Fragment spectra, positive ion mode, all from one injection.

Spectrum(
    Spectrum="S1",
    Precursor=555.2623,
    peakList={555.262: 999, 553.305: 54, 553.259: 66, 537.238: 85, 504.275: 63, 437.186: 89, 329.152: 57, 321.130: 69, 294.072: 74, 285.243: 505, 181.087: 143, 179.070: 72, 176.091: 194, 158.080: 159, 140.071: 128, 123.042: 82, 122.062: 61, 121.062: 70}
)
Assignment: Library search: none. Formula: undetermined. Low-mass fragments fit 140.071 C7H10NO2+. Elutes at 5.7 min.

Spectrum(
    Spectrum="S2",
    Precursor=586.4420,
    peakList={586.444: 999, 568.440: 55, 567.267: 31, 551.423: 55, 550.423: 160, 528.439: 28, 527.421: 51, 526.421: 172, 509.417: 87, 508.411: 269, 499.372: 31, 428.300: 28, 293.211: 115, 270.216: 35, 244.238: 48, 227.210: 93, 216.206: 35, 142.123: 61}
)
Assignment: Best ion formula, uncertain: C31H60N3O7+. Elutes at 4.6 min.

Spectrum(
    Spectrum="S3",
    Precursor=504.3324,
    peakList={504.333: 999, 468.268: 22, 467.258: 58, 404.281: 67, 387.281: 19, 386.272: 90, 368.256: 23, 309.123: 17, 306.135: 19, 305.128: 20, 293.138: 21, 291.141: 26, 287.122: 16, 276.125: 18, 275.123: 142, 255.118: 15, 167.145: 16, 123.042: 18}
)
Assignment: Best ion formula, uncertain: C29H46NO6+. A better scan would help confirm this. Elutes at 4.7 min.

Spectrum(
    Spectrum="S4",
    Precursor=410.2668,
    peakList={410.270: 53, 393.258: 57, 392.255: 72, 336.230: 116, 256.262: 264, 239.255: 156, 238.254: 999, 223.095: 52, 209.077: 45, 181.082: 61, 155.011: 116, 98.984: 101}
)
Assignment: Likely formula C19H40NO6P ([M+H]+, ion C19H41NO6P+). A better scan would help confirm this. Elutes at 5.8 min.

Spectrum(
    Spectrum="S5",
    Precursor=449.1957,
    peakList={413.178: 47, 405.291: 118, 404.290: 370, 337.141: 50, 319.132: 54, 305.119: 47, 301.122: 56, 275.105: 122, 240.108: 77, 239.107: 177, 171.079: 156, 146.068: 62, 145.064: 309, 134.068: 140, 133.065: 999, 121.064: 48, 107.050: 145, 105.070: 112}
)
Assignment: Likely formula C27H28O6 ([M+H]+, ion C27H29O6+). A better scan would help confirm this. Elutes at 4.4 min.

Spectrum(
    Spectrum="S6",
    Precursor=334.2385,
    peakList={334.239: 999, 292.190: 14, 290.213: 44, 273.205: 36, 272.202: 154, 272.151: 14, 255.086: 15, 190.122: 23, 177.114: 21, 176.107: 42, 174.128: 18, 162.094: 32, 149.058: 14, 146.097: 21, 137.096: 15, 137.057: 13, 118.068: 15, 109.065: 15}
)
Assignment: Likely formula C20H31NO3 ([M+H]+, ion C20H32NO3+). Elutes at 4.2 min.

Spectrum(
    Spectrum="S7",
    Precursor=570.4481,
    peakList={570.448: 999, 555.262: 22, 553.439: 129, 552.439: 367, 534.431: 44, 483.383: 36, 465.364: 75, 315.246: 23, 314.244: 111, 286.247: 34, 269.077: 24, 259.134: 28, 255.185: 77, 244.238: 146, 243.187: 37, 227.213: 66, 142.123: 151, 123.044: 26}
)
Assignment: Best ion formula, uncertain: C31H60N3O6+. Elutes at 4.7 min.

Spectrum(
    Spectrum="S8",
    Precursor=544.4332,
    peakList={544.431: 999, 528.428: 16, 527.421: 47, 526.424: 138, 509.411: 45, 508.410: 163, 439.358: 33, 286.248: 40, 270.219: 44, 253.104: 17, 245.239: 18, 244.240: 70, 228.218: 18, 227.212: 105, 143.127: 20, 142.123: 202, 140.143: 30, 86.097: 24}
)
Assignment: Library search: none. Ranked ion formulas (unconfirmed): C29H58N3O6+ 0.41. Losses from the precursor: H2O to 526.424. Low-mass fragments fit 140.143 C9H18N+, 86.097 C5H12N+. Elutes at 4.2 min.

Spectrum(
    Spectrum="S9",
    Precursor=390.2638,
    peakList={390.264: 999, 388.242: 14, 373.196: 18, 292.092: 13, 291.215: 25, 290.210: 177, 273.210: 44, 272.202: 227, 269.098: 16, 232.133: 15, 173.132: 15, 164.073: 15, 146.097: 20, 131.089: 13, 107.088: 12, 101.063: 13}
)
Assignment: Likely formula C23H35NO4 ([M+H]+, ion C23H36NO4+). Elutes at 4.4 min.

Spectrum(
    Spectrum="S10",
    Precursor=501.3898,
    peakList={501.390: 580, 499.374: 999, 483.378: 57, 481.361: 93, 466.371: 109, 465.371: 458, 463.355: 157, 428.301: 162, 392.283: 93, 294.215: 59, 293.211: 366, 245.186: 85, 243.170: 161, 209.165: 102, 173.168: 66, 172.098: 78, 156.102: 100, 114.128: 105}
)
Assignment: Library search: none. Ranked ion formulas (unconfirmed): C27H53N2O6+ 0.54. The first would be C27H52N2O6 as [M+H]+. Losses from the precursor: 2 H2O to 465.371. Low-mass fragments fit 156.102 C8H14NO2+, 114.128 C7H16N+. Elutes at 4.4 min.

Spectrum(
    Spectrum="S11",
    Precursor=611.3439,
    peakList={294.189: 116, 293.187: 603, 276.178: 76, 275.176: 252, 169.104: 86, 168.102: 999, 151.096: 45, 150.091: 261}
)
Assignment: Best ion formula, uncertain: C33H47N4O7+. Elutes at 4.7 min.

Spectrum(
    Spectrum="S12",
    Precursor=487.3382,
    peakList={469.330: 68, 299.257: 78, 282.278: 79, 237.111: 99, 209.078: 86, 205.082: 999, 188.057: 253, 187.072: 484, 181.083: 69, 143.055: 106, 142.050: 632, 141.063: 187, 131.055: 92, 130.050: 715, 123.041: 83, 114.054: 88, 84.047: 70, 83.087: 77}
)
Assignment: Likely formula C25H46N2O7 ([M+H]+, ion C25H47N2O7+). Likely class: Carboxylic acids and derivatives. Elutes at 5.8 min.
Ranked candidates for C25H46N2O7 [M+H]+: CCCCCCC(O)CCCCCCCCCCC(=O)NC(CCC(=O)NCC(=O)O)C(=O)O (in silico) (0.17); other (0.83)

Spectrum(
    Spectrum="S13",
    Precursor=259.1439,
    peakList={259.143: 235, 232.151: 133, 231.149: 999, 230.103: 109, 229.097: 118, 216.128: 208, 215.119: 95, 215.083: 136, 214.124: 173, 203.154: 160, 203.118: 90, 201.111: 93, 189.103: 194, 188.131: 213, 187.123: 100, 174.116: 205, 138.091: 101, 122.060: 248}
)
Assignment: Likely formula C15H18N2O2 ([M+H]+, ion C15H19N2O2+). Elutes at 4.5 min.
Ranked candidates for C15H18N2O2 [M+H]+: CCC1=C(C)C(=O)NC1=Cc1[nH]c(C=O)c(C)c1C (0.14); other (0.86)

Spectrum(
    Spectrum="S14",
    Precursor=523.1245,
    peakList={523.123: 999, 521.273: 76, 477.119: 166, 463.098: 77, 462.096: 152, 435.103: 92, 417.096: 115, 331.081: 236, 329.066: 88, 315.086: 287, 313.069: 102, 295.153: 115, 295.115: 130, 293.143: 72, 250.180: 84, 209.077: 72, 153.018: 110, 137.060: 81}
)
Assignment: Ion formula C27H23O11+; adduct and structure open. A better scan would help confirm this. Elutes at 4.9 min.

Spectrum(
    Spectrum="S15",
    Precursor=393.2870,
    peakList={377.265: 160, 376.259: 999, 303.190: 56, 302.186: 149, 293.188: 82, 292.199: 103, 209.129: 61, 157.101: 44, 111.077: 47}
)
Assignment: Tentatively CC(C)(C)C(=O)Nc1cc(NC(=O)C(C)(C)C)cc(NC(=O)C(C)(C)C)c1 (C21H33N3O3, [M+NH4]+). Elutes at 5.5 min.
Ranked candidates for C21H33N3O3 [M+NH4]+: CC(C)(C)C(=O)Nc1cc(NC(=O)C(C)(C)C)cc(NC(=O)C(C)(C)C)c1 (0.65); N-[3,5-bis(2-methylbutanoylamino)phenyl]-2-methylbutanamide, CCC(C)C(=O)Nc1cc(NC(=O)C(C)CC)cc(NC(=O)C(C)CC)c1 (0.05); other (0.30)

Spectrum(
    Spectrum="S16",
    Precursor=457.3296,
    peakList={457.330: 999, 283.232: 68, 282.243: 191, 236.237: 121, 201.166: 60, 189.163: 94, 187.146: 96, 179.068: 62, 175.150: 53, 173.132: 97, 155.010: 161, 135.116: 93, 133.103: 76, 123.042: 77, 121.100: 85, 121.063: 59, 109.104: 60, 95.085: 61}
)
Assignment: Best ion formula, uncertain: C29H45O4+. Elutes at 5.8 min.

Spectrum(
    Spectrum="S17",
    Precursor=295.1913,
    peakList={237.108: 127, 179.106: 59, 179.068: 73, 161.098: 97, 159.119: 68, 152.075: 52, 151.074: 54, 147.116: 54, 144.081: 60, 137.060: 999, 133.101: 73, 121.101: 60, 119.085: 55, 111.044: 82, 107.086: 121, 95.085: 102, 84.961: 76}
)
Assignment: Likely formula C17H26O4 ([M+H]+, ion C17H27O4+). Elutes at 5.2 min.

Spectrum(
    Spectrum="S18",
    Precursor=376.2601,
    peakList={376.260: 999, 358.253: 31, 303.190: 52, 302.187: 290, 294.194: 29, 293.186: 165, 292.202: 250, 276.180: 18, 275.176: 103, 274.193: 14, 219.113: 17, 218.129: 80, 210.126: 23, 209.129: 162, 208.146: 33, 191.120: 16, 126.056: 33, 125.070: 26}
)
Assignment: Likely CC(C)(C)C(=O)Nc1cc(NC(=O)C(C)(C)C)cc(NC(=O)C(C)(C)C)c1 (C21H33N3O3, [M+H]+). Likely class: Benzene and substituted derivatives. Elutes at 5.4 min.
Ranked candidates for C21H33N3O3 [M+H]+: CC(C)(C)C(=O)Nc1cc(NC(=O)C(C)(C)C)cc(NC(=O)C(C)(C)C)c1 (0.71); other (0.29)

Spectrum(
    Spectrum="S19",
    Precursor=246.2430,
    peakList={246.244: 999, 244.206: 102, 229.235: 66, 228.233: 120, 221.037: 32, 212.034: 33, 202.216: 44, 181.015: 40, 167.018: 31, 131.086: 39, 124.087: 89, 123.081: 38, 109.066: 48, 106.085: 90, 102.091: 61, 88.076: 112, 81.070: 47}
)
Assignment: Ion formula C14H32NO2+; adduct and structure open. A better scan would help confirm this. Elutes at 4.5 min.

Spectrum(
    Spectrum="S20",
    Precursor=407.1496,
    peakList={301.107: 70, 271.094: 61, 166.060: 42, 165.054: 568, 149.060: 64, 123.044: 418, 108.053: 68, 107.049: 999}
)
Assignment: Likely formula C24H22O6 ([M+H]+, ion C24H23O6+). Elutes at 5.1 min.

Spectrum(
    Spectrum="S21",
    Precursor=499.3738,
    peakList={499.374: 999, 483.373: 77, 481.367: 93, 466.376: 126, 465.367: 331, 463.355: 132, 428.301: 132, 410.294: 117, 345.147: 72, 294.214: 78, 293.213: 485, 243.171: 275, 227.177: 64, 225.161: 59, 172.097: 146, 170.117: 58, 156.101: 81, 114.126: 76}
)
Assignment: Best ion formula, uncertain: C27H51N2O6+. Elutes at 4.5 min.

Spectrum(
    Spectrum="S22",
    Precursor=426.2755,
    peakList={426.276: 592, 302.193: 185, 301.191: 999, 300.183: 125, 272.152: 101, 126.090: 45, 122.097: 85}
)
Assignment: Best ion formula, uncertain: C25H36N3O3+. Elutes at 4.4 min.

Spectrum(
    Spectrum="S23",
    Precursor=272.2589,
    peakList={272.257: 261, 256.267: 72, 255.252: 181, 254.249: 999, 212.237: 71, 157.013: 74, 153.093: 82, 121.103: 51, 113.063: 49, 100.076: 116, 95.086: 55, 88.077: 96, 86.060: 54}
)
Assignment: Likely formula C16H33NO2 ([M+H]+, ion C16H34NO2+). Elutes at 5.3 min.
Ranked candidates for C16H33NO2 [M+H]+: CCCCCCCCCCCCN1CCOC(O)C1 (in silico) (0.11); other (0.89)

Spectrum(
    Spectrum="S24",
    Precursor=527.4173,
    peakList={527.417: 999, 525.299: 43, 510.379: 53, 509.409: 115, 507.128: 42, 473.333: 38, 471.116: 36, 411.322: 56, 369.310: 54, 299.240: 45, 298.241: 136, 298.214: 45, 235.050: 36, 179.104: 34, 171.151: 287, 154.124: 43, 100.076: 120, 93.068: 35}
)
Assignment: Ion formula C28H55N4O5+; adduct and structure open. A better scan would help confirm this. Elutes at 4.3 min.

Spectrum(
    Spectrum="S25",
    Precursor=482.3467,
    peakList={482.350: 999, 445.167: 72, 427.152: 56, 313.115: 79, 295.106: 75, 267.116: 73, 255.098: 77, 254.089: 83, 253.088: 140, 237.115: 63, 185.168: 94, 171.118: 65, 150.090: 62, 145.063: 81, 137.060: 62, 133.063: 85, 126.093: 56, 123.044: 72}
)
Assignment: Best ion formula, uncertain: C27H48NO6+. This ion alone may not settle the call. Elutes at 4.4 min.

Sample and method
Species: Ceratotherium simum simum
Mass spectrometer: maXis
Study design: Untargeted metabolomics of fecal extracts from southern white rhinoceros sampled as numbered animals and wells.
Material: feces
Method: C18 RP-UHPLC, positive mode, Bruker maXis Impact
Extract: methanol
Data set: SD Zoo - TheWilds - Maxis
MassIVE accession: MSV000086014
